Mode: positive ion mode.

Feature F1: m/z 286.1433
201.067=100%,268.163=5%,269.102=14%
Best ion formula, uncertain: C17H20NO3+. This scan alone may not settle the call. Much of the strong signal is not assigned to this ion. RT = 3.9 min

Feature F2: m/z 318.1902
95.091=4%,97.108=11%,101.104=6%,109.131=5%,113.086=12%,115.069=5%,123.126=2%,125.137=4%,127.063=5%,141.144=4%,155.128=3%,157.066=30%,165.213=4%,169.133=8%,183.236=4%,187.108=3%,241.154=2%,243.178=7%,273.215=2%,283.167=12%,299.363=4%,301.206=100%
Composition C15H28NO6+; not identified further. This scan alone may not settle the call. Much of the strong signal is not assigned to this ion. RT = 4.0 min

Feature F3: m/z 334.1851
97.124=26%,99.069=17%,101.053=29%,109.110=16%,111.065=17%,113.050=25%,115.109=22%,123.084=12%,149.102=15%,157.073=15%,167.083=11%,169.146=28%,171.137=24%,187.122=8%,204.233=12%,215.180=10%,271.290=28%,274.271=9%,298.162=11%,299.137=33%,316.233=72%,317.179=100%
Composition C15H28NO7+; not identified further. This scan alone may not settle the call. RT = 4.0 min

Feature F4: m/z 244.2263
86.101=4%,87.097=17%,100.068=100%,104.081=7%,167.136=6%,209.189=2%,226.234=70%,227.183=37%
Best ion formula, uncertain: C14H30NO2+. This scan alone may not settle the call. Much of the strong signal is not assigned to this ion. RT = 4.1 min

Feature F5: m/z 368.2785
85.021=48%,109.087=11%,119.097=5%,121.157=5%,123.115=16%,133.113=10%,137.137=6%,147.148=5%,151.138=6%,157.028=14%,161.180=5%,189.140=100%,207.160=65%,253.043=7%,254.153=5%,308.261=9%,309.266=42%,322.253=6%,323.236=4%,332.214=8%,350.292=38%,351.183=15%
Best ion formula, uncertain: C21H38NO4+. This scan alone may not settle the call. RT = 4.1 min

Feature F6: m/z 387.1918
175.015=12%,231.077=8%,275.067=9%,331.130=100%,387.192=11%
Mass differences fit C4H8 to 331.130. Formula candidates: C19H32O6P+, score 0.57; C24H28NaO3+, score 0.09. If C19H32O6P+: fragments: 331.130 C15H24O6P+, 275.067 C11H16O6P+, 231.077 C10H16O4P+, 175.015 C6H8O4P+. RT = 4.3 min

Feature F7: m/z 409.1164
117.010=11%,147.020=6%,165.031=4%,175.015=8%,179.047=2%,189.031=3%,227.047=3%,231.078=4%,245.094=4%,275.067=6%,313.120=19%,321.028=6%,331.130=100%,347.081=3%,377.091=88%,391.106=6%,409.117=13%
Likely metal adduct ion. Confidence 0.80. RT = 4.3 min

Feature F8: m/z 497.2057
97.005=18% CH6O3P+,101.059=4%,117.010=3%,149.036=6% C5H10O3P+,167.047=8% C5H12O4P+,189.031=20% C7H10O4P+,197.057=52% C6H14O5P+,241.062=13% C11H14O4P+,245.093=100% C11H18O4P+,301.156=38% C15H26O4P+ (loss of C6H13O5P),363.156=2%,370.186=3%,391.107=7%,401.208=56% C20H34O6P+ (loss of CH5O3P),409.117=4%,417.158=2%,419.219=16%,440.131=4%,441.135=2%,447.169=13% C20H33O7P2+ (loss of CH6O2)
Best ion formula, uncertain: C21H39O9P2+. Confidence 0.51. RT = 4.4 min

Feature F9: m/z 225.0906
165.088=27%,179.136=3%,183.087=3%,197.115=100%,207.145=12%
Composition C15H13O2+; not identified further. This scan alone may not settle the call. Much of the strong signal is not assigned to this ion. RT = 4.4 min

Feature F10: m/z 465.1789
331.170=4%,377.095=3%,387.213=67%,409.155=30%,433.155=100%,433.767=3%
Mass differences fit CH4O to 433.155. Formula candidates: C21H29N4O6S+, score 0.28. RT = 4.5 min

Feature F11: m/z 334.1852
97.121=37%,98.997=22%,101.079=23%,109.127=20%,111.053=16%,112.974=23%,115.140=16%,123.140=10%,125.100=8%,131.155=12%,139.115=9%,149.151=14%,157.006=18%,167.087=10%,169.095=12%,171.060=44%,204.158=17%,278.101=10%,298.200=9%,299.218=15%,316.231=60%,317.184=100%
Composition C15H28NO7+; not identified further. This scan alone may not settle the call. Much of the strong signal is not assigned to this ion. RT = 4.6 min

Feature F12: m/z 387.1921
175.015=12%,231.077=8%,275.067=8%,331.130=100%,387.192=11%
Mass differences fit C4H8 to 331.130. Formula candidates: C19H32O6P+, score 0.49. RT = 4.6 min

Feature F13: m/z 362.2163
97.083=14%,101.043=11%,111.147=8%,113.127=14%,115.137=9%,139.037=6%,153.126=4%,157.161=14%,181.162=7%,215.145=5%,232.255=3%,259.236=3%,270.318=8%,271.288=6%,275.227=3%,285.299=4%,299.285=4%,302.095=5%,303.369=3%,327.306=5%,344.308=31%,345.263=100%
Composition C17H32NO7+; not identified further. This scan alone may not settle the call. Much of the strong signal is not assigned to this ion. RT = 4.8 min

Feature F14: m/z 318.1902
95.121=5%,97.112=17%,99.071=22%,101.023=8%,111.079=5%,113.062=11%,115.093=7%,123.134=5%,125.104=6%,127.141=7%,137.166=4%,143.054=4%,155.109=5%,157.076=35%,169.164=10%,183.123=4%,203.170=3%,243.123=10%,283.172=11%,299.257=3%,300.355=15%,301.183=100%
Composition C15H28NO6+; not identified further. This scan alone may not settle the call. Much of the strong signal is not assigned to this ion. RT = 4.8 min

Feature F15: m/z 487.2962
319.109=18% C17H20O4P+ (loss of C12H24),375.171=100% C21H28O4P+ (loss of C8H16),431.234=15% C25H36O4P+ (loss of C4H8)
[M+H]+ of C29H43O4P; best candidate, uncertain: CC(C)(C)c1cc2c(c(C(C)(C)C)c1)OP(=O)(O)Oc1c(cc(C(C)(C)C)cc1C(C)(C)C)C2. Confidence 0.54. RT = 4.9 min.
Possible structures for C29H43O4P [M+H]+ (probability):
CC(C)(C)c1cc2c(c(C(C)(C)C)c1)OP(=O)(O)Oc1c(cc(C(C)(C)C)cc1C(C)(C)C)C2, p=54%
CC(C)(C)c1ccc2c(C(C)(C)C)c1Cc1c(C(C)(C)C)ccc(c1C(C)(C)C)OP(=O)(O)O2, p=4%
COP1(=O)Oc2c(cc(C(C)(C)C)cc2C(C)(C)C)-c2cc(C(C)(C)C)cc(C(C)(C)C)c2O1, p=4%
CC(C)(C)c1cc2c(c(C(C)(C)C)c1)Cc1c(cc(C(C)(C)C)cc1C(C)(C)C)OP(=O)(O)O2, p=4%
other, p=34%

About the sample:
Organism or sample type: Homo sapiens
Acquired on: LTQ Velos ETD
Method: LC-MS/MS lipidomics, positive mode
Material: blood plasma
Dataset: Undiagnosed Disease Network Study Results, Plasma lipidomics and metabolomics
